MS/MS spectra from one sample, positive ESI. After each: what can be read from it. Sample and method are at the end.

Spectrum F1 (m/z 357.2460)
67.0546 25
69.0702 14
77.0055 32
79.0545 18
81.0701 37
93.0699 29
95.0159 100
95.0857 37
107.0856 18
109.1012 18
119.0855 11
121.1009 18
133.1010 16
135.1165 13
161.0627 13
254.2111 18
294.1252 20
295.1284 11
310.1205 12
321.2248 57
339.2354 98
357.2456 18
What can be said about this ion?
Losses from the precursor: H2O to 339.2354, 2 H2O to 321.2248. Formula candidates: C20H37O3S+, score 0.64. If C20H37O3S+: fragment formulas: 339.2354 C20H35O2S+, 321.2248 C20H33OS+, 161.0627 C7H13O2S+, 135.1165 C10H15+, 133.1010 C10H13+, 121.1009 C9H13+, 119.0855 C9H11+, 109.1012 C8H13+, 107.0856 C8H11+, 95.0857 C7H11+, 95.0159 C2H7O2S+, 93.0699 C7H9+, 81.0701 C6H9+, 79.0545 C6H7+, 77.0055 C2H5OS+, 69.0702 C5H9+, 67.0546 C5H7+. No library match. It comes off at 2.1 min.

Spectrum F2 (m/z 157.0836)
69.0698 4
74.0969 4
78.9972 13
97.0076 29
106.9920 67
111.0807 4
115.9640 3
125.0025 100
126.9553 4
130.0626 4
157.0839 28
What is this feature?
Tentative composition C6H14NaO3+. The call may need more than this one scan. Much of the strong signal is not assigned to this ion. It comes off at 1.6 min.

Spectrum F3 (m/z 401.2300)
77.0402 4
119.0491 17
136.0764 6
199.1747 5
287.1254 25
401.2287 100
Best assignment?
Tentative composition C22H34NaO5+. It comes off at 2.6 min.
Peak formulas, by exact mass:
  119.0491 C8H7O+
  287.1254 C15H20NaO4+
  401.2287 C22H34NaO5+ precursor

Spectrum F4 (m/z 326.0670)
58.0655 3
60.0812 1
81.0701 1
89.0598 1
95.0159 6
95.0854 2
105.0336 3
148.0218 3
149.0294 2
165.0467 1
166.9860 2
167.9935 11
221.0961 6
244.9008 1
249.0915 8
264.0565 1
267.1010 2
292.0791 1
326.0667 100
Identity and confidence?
Losses from the precursor: H2S to 292.0791. Fragments with one fitting formula: 95.0854 C7H11+, 89.0598 C4H9O2+, 81.0701 C6H9+, 60.0812 C3H10N+, 58.0655 C3H8N+. Formula: undetermined. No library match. It comes off at 2.0 min.

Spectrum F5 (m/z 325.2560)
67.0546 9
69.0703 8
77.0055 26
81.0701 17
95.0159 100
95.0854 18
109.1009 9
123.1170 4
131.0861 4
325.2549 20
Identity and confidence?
Tentative composition C20H37OS+. Another ion of the same compound would help confirm this. Much of the strong signal is not assigned to this ion. It comes off at 2.1 min.

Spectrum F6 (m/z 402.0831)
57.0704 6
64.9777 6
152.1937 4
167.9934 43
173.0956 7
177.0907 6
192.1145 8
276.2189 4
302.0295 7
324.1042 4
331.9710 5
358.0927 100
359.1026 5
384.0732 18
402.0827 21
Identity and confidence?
Losses from the precursor: H2O to 384.0732, CO2 to 358.0927. Formula candidates: C16H16F3N3O4P+, score 0.52; C14H21NNaO9S+, score 0.38. The first would be C16H15F3N3O4P as [M+H]+. If C16H16F3N3O4P+: fragment formulas: 384.0732 C16H14F3N3O3P+, 173.0956 C12H13O+, 57.0704 C4H9+. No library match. It comes off at 2.1 min.

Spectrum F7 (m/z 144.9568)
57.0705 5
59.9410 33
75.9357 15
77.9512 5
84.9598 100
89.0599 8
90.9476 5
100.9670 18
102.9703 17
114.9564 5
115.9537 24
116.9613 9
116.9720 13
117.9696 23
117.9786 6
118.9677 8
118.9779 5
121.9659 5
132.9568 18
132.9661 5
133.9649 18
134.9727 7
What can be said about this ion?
Likely inorganic or metal-containing ion. It comes off at 1.0 min.

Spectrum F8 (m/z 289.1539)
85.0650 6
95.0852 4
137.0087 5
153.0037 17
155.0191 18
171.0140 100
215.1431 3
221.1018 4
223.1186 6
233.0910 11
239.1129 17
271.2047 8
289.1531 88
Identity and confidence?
Losses from the precursor: C4H8 to 233.0910. Fragments with one fitting formula: 85.0650 C5H9O+. Formula: undetermined. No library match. It comes off at 2.5 min.

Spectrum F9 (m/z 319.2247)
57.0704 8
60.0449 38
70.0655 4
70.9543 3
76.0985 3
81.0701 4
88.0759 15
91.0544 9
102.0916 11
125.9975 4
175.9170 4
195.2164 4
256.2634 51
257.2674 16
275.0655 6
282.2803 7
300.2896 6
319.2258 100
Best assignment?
Fragments with one fitting formula: 102.0916 C5H12NO+, 91.0544 C7H7+, 88.0759 C4H10NO+, 81.0701 C6H9+, 70.0655 C4H8N+, 60.0449 C2H6NO+, 57.0704 C4H9+. Commonly read as 91.0544 (benzyl or tropylium), though other structures fit. Formula: undetermined. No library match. It comes off at 2.3 min.

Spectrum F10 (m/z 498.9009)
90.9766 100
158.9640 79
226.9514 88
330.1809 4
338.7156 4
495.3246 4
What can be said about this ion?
Reads as salt cluster ion (C7H3O10F6Na6+). It comes off at 3.7 min.

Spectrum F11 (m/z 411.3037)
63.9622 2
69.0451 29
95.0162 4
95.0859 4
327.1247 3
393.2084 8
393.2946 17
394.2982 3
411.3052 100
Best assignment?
Fragments with one fitting formula: 95.0859 C7H11+, 69.0451 C3H5N2+. Formula candidates: C23H43N2O2S+, score 0.35. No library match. It comes off at 2.2 min.

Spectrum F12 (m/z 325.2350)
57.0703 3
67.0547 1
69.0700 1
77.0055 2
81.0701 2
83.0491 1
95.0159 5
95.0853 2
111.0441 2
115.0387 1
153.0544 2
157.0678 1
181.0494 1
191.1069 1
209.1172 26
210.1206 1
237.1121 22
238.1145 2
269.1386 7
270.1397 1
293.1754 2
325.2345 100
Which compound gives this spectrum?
Fragments with one fitting formula: 111.0441 C6H7O2+, 95.0853 C7H11+, 81.0701 C6H9+, 69.0700 C5H9+, 67.0547 C5H7+, 57.0703 C4H9+. Formula: undetermined. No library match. It comes off at 2.5 min.

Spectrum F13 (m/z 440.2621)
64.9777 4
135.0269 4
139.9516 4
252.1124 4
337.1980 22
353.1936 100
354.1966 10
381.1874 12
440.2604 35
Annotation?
Formula candidates: C21H39NNaO7+, score 0.25; C27H38NO2S+, score 0.24. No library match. It comes off at 2.1 min.

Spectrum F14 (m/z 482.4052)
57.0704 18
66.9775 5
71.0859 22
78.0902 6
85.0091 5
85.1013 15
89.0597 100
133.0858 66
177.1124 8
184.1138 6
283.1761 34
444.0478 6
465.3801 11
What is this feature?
Likely formula C25H52O7 ([M+NH4]+, ion C25H56NO7+). Likely class: Organooxygen compounds. It comes off at 2.7 min.
Candidates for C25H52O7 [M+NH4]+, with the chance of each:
  CCCCCCCCCCCCCOCCOCCOCCOCCOCCOCCO, p=0.28
  CCCCCCCCCCCC(C)OCCOCCOCCOCCOCCOCCO (in silico), p=0.06
  none of these, p=0.66
Peak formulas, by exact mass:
  57.0704 C4H9+
  71.0859 C5H11+
  85.1013 C6H13+
  283.1761 C12H27O7+
  465.3801 C25H53O7+ (NH3 lost)

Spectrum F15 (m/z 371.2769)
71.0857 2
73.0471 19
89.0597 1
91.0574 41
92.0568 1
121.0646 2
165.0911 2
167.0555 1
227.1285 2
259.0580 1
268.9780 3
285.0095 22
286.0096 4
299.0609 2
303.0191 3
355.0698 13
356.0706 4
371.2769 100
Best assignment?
Likely siloxane background ion. It comes off at 2.6 min.

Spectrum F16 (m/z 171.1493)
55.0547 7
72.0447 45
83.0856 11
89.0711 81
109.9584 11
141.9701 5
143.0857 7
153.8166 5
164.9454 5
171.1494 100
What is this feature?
Likely formula C9H18N2O ([M+H]+, ion C9H19N2O+). It comes off at 1.1 min.
Candidates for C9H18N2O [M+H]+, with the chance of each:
  3-Cyclohexyl-1,1-dimethylurea, CN(C)C(=O)NC1CCCCC1, p=0.14
  none of these, p=0.86
Peak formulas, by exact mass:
  55.0547 C4H7+
  72.0447 C3H6NO+ (C6H13N lost)
  83.0856 C6H11+ (C3H8N2O lost)
  89.0711 C3H9N2O+ (C6H10 lost)
  171.1494 C9H19N2O+ precursor

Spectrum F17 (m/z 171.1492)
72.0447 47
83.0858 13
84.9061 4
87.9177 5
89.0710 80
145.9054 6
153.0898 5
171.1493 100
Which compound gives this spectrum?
Likely formula C9H18N2O ([M+H]+, ion C9H19N2O+). It comes off at 1.6 min.
Candidates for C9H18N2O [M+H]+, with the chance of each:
  3-Cyclohexyl-1,1-dimethylurea, CN(C)C(=O)NC1CCCCC1, p=0.14
  none of these, p=0.86
Peak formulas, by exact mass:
  72.0447 C3H6NO+ (C6H13N lost)
  83.0858 C6H11+ (C3H8N2O lost)
  89.0710 C3H9N2O+ (C6H10 lost)
  171.1493 C9H19N2O+ precursor

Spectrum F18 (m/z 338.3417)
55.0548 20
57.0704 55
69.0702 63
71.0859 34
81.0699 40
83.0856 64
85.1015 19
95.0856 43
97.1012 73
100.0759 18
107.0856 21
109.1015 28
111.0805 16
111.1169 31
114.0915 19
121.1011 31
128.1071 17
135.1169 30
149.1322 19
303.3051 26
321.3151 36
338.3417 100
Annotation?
Likely formula C22H43NO ([M+H]+, ion C22H44NO+). Likely class: Fatty Acyls. It comes off at 2.8 min.
Peak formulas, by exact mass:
  55.0548 C4H7+
  57.0704 C4H9+
  69.0702 C5H9+
  71.0859 C5H11+
  81.0699 C6H9+
  83.0856 C6H11+
  85.1015 C6H13+
  95.0856 C7H11+
  97.1012 C7H13+
  100.0759 C5H10NO+
  107.0856 C8H11+
  109.1015 C8H13+
  111.0805 C7H11O+
  111.1169 C8H15+
  114.0915 C6H12NO+
  121.1011 C9H13+
  128.1071 C7H14NO+
  135.1169 C10H15+
  149.1322 C11H17+
  303.3051 C22H39+ (H2O + NH3 lost)
  321.3151 C22H41O+ (NH3 lost)
  338.3417 C22H44NO+ precursor

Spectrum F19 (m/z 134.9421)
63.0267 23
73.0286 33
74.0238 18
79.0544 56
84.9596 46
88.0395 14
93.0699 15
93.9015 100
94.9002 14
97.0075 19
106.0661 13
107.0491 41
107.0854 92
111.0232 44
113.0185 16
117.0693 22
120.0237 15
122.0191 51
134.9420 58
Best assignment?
Formula: undetermined. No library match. It comes off at 0.4 min.

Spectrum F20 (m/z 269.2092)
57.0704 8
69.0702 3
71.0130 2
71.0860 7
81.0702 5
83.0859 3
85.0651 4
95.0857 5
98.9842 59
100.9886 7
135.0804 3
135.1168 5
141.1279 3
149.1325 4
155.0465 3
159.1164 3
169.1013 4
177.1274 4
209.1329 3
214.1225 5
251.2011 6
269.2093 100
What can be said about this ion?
Fragments with one fitting formula: 135.1168 C10H15+, 71.0860 C5H11+, 69.0702 C5H9+, 57.0704 C4H9+. Formula: undetermined. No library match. It comes off at 2.5 min.

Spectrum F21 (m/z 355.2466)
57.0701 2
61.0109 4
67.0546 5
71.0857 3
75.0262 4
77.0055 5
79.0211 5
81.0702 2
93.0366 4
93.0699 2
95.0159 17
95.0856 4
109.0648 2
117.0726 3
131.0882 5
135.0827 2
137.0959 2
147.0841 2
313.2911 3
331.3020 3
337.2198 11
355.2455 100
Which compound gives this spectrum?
Fragments with one fitting formula: 137.0959 C9H13O+, 109.0648 C7H9O+, 95.0856 C7H11+, 93.0699 C7H9+, 81.0702 C6H9+, 71.0857 C5H11+, 67.0546 C5H7+, 57.0701 C4H9+. Formula: undetermined. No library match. It comes off at 2.3 min.

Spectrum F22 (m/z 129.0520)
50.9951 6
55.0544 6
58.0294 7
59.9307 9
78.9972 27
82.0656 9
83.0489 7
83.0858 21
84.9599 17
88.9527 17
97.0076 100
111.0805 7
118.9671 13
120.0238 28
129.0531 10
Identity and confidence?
Formula: undetermined. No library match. It comes off at 0.8 min.

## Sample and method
MS platform: Q Exactive
Method: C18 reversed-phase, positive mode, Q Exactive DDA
Run type: blank
Title: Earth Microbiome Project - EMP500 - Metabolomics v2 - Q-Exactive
